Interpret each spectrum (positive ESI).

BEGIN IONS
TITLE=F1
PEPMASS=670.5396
414.300 100 C26H40NO3+
339.268 31 C24H35O+
415.303 27
201.164 13 C15H21+
158.081 12 C7H12NO3+
215.179 12 C16H23+
340.270 9
321.258 9 C24H33+
243.210 6 C18H27+
318.206 6 C19H28NO3+
END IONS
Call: Tentatively CCCCCCCCCCCCCCCC(=O)OC1CCC2(C)C(CCC3C2CC(O)C2(C)C(C(C)CCC(=O)NCC(=O)O)CCC32)C1 or a related isomer (C42H73NO6, [M+H-H2O]+). Confidence 0.56. tR 547 s.
Possible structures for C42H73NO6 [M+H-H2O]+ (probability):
  CCCCCCCCCCCCCCCC(=O)OC1CCC2(C)C(CCC3C2CC(O)C2(C)C(C(C)CCC(=O)NCC(=O)O)CCC32)C1: 56%
  other: 44%

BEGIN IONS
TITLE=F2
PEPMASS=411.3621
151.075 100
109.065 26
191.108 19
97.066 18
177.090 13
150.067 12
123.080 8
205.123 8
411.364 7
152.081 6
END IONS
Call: Composition C29H47O+; not identified further. A better scan would help confirm this. Some main peaks are unassigned, so the spectrum may be mixed. tR 548 s.

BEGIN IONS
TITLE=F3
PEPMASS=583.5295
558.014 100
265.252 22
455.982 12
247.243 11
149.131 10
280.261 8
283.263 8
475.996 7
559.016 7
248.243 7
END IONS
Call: Composition C36H71O5+; not identified further. A better scan would help confirm this. Some main peaks are unassigned, so the spectrum may be mixed. tR 553 s.

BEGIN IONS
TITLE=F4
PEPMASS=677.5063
677.507 100 C37H70N2NaO7+ (precursor)
435.282 13 C22H40N2NaO5+
590.475 10
591.478 5
675.512 5
348.254 4 C21H34NO3+
355.264 3 C24H35O2+
436.288 3
95.088 3
659.502 3
END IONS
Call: Tentative composition C37H70N2NaO7+. Confidence 0.56. tR 554 s.
Possible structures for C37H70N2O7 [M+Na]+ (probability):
  CC(C)CCCCCCCCCCCC(=O)OC(CCCCCCCCCCCC(C)C)CC(=O)NCC(=O)NC(CO)C(=O)O: 29%
  CCCC(C)CCCCCCCCCC(CC(=O)NCC(=O)NC(CO)C(=O)O)OC(=O)CCCCCCCCCCCC(C)C: 3%
  other: 68%

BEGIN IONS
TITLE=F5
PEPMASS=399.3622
109.065 100 C7H9O+
97.065 54 C6H9O+
399.362 45 C28H47O+ (precursor)
123.081 19 C8H11O+
110.069 10
95.086 10 C7H11+
381.350 8 C28H45+ (loss of H2O)
135.117 7 C10H15+
159.117 7 C12H15+
133.101 7 C10H13+
END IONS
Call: Tentatively campest-4-en-3-one, CC(C)C(C)CCC(C)C1CCC2C3CCC4=CC(=O)CCC4(C)C3CCC12C (C28H46O, [M+H]+). Likely class: Steroids and steroid derivatives. Confidence 0.69. tR 559 s.
Possible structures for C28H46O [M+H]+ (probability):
  campest-4-en-3-one, CC(C)C(C)CCC(C)C1CCC2C3CCC4=CC(=O)CCC4(C)C3CCC12C: 69%
  CCC(C)CCCC(C)C1CCC2C3CCC4=CC(=O)CCC4(C)C3CCC12C: 3%
  other: 28%

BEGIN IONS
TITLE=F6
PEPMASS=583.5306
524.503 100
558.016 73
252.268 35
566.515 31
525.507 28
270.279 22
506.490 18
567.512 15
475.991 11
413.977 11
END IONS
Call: Composition C36H71O5+; not identified further. A better scan would help confirm this. Some main peaks are unassigned, so the spectrum may be mixed. tR 560 s.

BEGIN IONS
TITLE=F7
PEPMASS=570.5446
552.534 100 C35H70NO3+ (loss of H2O)
284.295 87 C18H38NO+
266.285 44 C18H36N+
553.539 43
534.524 33 C35H68NO2+ (loss of 2 H2O)
535.531 18
285.298 18
268.263 15 C17H34NO+
302.305 11 C18H40NO2+
267.288 8
END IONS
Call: A weak lead: Cer 35:0;O3, C35H71NO4, [M+H]+. Confidence 0.52. tR 560 s.

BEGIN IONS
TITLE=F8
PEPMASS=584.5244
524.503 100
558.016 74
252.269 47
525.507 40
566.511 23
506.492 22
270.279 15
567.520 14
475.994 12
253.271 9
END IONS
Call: Precursor loses C2H4O2 to 524.503. tR 561 s.

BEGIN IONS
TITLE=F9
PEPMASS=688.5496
414.300 100 C26H40NO3+
415.303 30
339.268 29 C24H35O+
321.258 15 C24H33+
340.274 14
215.180 14 C16H23+
304.193 9 C18H26NO3+
158.083 9
161.133 9 C12H17+
229.158 8 C16H21O+
END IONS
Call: Tentatively CCCCCCCCCCCCCCCC(=O)OC1CCC2(C)C(CCC3C2CC(O)C2(C)C(C(C)CCC(=O)NCC(=O)O)CCC32)C1 or a related isomer (C42H73NO6, [M+H]+). Likely class: Steroids and steroid derivatives. Confidence 0.52. tR 564 s.
Possible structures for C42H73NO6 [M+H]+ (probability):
  CCCCCCCCCCCCCCCC(=O)OC1CCC2(C)C(CCC3C2CC(O)C2(C)C(C(C)CCC(=O)NCC(=O)O)CCC32)C1: 42%
  other: 58%

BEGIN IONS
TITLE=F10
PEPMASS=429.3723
165.091 100 C10H13O2+
164.083 15 C10H12O2+•
205.122 14 C13H17O2+
177.091 12 C11H13O2+
163.111 11 C11H15O+
191.106 11 C12H15O2+
166.094 11
149.096 8 C10H13O+
429.372 8 C29H49O2+ (precursor)
219.138 5 C14H19O2+
END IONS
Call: Ion C29H49O2+, likely [M+H]+ of C29H48O2; structure open. Likely class: Prenol lipids. Confidence 0.74. tR 565 s.
Possible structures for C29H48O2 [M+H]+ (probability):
  C=C(C)CCCC(C)CCCC(C)CCCC1(C)CCc2c(C)c(O)c(C)c(C)c2O1: 30%
  C=C(C)C(CCC(C)CCCC(C)C)CCC1(C)CCc2c(C)c(O)c(C)c(C)c2O1: 3%
  other: 67%

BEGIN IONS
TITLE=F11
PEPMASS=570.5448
552.534 100 C35H70NO3+ (loss of H2O)
284.295 71 C18H38NO+
266.285 37 C18H36N+
553.538 37
534.524 36 C35H68NO2+ (loss of 2 H2O)
535.526 16
285.298 15
268.262 13 C17H34NO+
267.289 10
302.303 9
END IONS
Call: A weak lead: Cer 35:0;O3, C35H71NO4, [M+H]+. Confidence 0.52. tR 566 s.

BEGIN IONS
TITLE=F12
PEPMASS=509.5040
282.279 100 C18H36NO+
254.248 98 C16H32NO+
226.217 21 C14H28NO+
283.283 18
310.311 18 C20H40NO+ (loss of C12H25NO)
255.251 17
271.274 17 C16H35N2O+
299.305 15 C18H39N2O+
281.295 15 C18H37N2+
253.264 13 C16H33N2+
END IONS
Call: Tentatively N-[2-(tetradecanoylamino)ethyl]hexadecanamide, CCCCCCCCCCCCCCCC(=O)NCCNC(=O)CCCCCCCCCCCCC or a related isomer (C32H64N2O2, [M+H]+). Likely class: Fatty Acyls. Confidence 0.50. tR 567 s.
Possible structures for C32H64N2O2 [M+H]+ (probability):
  N-[2-(tetradecanoylamino)ethyl]hexadecanamide, CCCCCCCCCCCCCCCC(=O)NCCNC(=O)CCCCCCCCCCCCC: 50%
  other: 50%

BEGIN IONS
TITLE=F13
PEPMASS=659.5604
359.294 100 C24H39O2+
265.253 38 C18H33O+
149.133 31 C11H17+
163.149 30 C12H19+
135.115 29
283.264 24 C18H35O2+
360.297 22
247.241 21
195.139 21 C12H19O2+
263.199 18
END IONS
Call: Ion C42H75O5+, likely [M+H]+ of C42H74O5; structure open. Confidence 0.79. tR 571 s.
Possible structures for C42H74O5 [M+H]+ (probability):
  CCCCCCC(O)CCCCCCCCCCC(=O)OC1CCC2(C)C(CCC3C2CCC2(C)C(C(C)CCC(=O)O)CCC32)C1 (in silico): 11%
  CCCCCCC(O)CCCCCCCCCCC(=O)OC1CC2C(CCC3CCCCC32C)C2CCC(C(C)CCC(=O)O)C12C (in silico): 8%
  other: 81%

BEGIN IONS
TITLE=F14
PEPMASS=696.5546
416.315 100 C26H42NO3+
341.284 42 C24H37O+
323.273 31 C24H35+
417.319 27
342.285 11
324.277 8
158.081 5 C7H12NO3+
135.118 5 C10H15+
177.128 4 C12H17O+
149.133 4
END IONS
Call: [M+H]+ of C44H73NO5; probably CCCCCC=CCC=CCCCCCCCC(=O)OC1CCC2(C)C(CCC3C2CCC2(C)C(C(C)CCC(=O)NCC(=O)O)CCC32)C1 or a near isomer. Confidence 0.72. tR 577 s.
Possible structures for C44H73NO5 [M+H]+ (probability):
  CCCCCC=CCC=CCCCCCCCC(=O)OC1CCC2(C)C(CCC3C2CCC2(C)C(C(C)CCC(=O)NCC(=O)O)CCC32)C1: 72%
  other: 28%

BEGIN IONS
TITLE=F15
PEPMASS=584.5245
524.501 100 C33H66NO3+ (loss of C2H4O2)
252.268 73 C17H34N+
558.016 73
270.279 71 C17H36NO+
566.548 69
298.309 46 C19H40NO+
525.506 42
280.300 26 C19H38N+
272.259 25 C16H34NO2+
567.554 25
END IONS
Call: Tentative composition C35H70NO5+. Confidence 0.56. tR 577 s.
